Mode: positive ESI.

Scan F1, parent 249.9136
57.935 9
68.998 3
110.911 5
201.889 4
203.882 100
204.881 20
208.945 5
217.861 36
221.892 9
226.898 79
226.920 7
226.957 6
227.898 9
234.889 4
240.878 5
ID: Likely inorganic or metal-containing ion. Estimated probability 0.80. Elutes at 844 s.

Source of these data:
Acquired on: Q Exactive
Study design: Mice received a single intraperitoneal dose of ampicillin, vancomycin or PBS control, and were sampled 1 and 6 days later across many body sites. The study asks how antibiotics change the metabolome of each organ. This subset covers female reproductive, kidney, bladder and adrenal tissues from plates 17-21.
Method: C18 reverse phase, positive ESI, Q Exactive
Run type: blank
Data set: ABX 3D Mouse Plates 17-21
